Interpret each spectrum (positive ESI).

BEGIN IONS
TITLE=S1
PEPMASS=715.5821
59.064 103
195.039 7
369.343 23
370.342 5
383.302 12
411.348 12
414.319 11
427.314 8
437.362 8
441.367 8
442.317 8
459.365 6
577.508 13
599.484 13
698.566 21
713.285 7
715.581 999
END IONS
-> Composition C43H80NaO6+; not identified further. Another ion of the same compound would help confirm this. Retention time: 557 s.

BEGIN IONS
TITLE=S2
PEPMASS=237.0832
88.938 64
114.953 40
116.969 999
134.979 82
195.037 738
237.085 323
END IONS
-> Likely calcium adduct ion: CaC8H21O3S+. Retention time: 531 s.

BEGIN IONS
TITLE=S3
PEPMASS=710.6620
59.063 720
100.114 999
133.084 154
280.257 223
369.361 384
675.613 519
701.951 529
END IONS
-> Tentative composition C44H88NO5+. A better scan would help confirm this. Retention time: 528 s.

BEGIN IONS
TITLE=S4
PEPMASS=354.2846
59.051 81
87.046 74
103.076 463 C5H11O2+
119.071 28 C5H11O3+
148.890 28
163.133 42 C8H19O3+
175.134 302 C9H19O3+
232.980 63
233.982 62
273.265 23
291.261 40
293.019 36
294.017 68
296.179 33
301.216 26
319.268 25
337.138 26
354.286 999 C17H40NO6+ precursor
END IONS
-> Tentative composition C17H40NO6+. A better scan would help confirm this. Retention time: 529 s.
Structure candidates for C17H36O6 [M+NH4]+, most likely first: CCCCOCCOCCOCOCCOCCOCCCC 0.26; something else 0.74

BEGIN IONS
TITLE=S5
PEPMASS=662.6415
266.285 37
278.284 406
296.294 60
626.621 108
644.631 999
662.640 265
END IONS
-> Composition C43H84NO3+; not identified further. Retention time: 521 s.

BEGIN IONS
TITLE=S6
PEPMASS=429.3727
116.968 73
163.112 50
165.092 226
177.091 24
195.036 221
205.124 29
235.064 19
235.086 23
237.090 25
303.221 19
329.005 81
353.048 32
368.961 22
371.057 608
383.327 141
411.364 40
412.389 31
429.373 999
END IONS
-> Composition C29H49O2+; not identified further. A better scan would help confirm this. Retention time: 529 s.

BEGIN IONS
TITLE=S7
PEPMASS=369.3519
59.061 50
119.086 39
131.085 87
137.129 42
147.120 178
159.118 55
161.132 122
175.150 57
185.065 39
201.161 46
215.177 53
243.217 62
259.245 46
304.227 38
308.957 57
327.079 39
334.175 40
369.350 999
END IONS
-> By mass alone: 159.118 C12H15+, 119.086 C9H11+, 59.061 C2H7N2+. No confident formula. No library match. Retention time: 549 s.

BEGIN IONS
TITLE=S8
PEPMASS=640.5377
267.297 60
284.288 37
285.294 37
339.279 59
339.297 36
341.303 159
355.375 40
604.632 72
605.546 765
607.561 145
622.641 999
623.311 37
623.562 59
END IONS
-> Reads as inorganic or metal-containing ion. A better scan would help confirm this. Retention time: 534 s.

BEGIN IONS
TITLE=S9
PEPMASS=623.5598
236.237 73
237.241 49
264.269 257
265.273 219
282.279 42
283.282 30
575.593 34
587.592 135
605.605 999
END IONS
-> Tentative composition C39H75O5+. Some main peaks are unassigned, so the spectrum may be mixed. Retention time: 513 s.

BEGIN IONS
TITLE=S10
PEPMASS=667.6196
161.133 35
195.037 48
300.368 36
341.303 51
369.352 414
370.354 193
370.385 53
383.337 41
649.619 999 C42H81O4+ loss of H2O
649.668 159
667.615 350
END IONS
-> Tentative composition C42H83O5+. Retention time: 570 s.

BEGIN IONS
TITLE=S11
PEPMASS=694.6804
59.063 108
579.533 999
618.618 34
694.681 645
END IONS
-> Reads as inorganic or metal-containing ion. Retention time: 528 s.

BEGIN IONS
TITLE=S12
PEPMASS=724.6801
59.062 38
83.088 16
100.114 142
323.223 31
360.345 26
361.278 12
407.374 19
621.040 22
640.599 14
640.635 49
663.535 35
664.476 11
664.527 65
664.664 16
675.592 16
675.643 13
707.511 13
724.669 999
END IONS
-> Tentative composition C45H90NO5+. Retention time: 554 s.

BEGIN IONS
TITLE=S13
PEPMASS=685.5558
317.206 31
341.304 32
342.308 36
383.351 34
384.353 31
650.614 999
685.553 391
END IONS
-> Tentative composition C45H74NaO3+. Another ion of the same compound would help confirm this. Some main peaks are unassigned, so the spectrum may be mixed. Retention time: 570 s.

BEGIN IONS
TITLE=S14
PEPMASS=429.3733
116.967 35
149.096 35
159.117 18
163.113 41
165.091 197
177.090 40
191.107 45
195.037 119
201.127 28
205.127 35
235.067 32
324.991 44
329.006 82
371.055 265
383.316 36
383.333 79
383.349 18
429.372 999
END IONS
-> Composition C29H49O2+; not identified further. A better scan would help confirm this. Retention time: 551 s.

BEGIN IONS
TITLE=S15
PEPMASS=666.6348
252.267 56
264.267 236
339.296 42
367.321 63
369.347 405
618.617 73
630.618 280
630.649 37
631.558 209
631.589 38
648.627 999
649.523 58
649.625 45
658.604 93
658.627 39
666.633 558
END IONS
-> Mass differences fit H2O to 648.627, 2 H2O to 630.618. No confident formula. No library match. Retention time: 527 s.

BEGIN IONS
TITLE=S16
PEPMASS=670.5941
313.275 875 C19H37O3+
341.306 999 C21H41O3+
369.345 38
383.321 36
397.327 77
565.520 98 C36H69O4+
579.528 178
579.554 54
635.579 93
635.602 79
653.573 265 C40H77O6+ loss of NH3
END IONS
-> Tentative composition C40H80NO6+. Retention time: 546 s.

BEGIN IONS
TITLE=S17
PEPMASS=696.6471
83.088 35
100.113 651 C6H14N+
295.194 34
323.226 57
324.229 50
581.536 76
636.497 217
696.648 999 C43H86NO5+ precursor
END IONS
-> Tentative composition C43H86NO5+. Retention time: 509 s.
Structure candidates for C43H85NO5 [M+H]+, most likely first: CC(C)CCC(COC(=O)CCCCCCCC(CCCCCCCC(=O)OCC(CCC(C)C)C(C)C)OCCCCN(C)C)C(C)C 0.12; CCCCCCCCCCCCCCCCCC(=O)OCC(COCCN(CC)CC)OC(=O)CCCCCCCCCCCCCCC (in silico) 0.04; something else 0.84

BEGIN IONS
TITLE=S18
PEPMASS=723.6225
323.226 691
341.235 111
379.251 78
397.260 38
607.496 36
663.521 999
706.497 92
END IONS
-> Tentative composition C43H83N2O6+. Another ion of the same compound would help confirm this. Retention time: 533 s.

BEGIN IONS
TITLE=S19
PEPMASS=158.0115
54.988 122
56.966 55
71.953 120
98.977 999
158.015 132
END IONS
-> Reads as inorganic or metal-containing ion. Retention time: 523 s.

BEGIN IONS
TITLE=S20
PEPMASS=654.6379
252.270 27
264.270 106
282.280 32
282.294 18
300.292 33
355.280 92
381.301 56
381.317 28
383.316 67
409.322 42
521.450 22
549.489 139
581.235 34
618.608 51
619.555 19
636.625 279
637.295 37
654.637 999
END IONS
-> Tentative composition C41H84NO4+. A better scan would help confirm this. Retention time: 513 s.

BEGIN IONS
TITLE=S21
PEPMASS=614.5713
239.237 36
313.273 698 C19H37O3+
341.304 711 C21H41O3+
577.678 33
579.530 999
581.110 62
597.544 79 C37H73O5+ loss of NH3
614.568 107 C37H76NO5+ precursor
END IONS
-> Composition C37H76NO5+; not identified further. Class: Glycerolipids. Retention time: 506 s.

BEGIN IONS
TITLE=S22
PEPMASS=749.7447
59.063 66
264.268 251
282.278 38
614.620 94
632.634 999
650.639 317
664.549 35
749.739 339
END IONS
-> Ranked ion formulas (unconfirmed): C48H97N2O3+ (49% of fragment height). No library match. Retention time: 543 s.

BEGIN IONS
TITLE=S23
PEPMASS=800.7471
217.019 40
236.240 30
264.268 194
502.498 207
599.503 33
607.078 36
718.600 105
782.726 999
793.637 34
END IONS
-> Tentative composition C52H98NO4+. A better scan would help confirm this. Retention time: 571 s.

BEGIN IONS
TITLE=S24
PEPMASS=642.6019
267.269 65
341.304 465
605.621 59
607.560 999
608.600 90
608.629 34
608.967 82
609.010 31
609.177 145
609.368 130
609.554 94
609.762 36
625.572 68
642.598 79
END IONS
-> Composition C39H80NO5+; not identified further. A better scan would help confirm this. Retention time: 540 s.

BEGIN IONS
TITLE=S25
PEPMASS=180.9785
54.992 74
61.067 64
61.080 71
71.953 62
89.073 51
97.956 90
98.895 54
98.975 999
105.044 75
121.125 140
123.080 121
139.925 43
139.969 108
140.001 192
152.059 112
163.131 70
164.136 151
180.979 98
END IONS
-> Reads as inorganic or metal-containing ion. A better scan would help confirm this. Retention time: 549 s.

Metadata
Organism: Homo sapiens
Sample metadata: material: fasted plasma; clinical group: bipolar disorder (type I); method: positive mode QTOF
Title: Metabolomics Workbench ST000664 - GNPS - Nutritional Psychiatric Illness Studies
Tags: Metabolomics Workbench, ST000664, MS analysis
MassIVE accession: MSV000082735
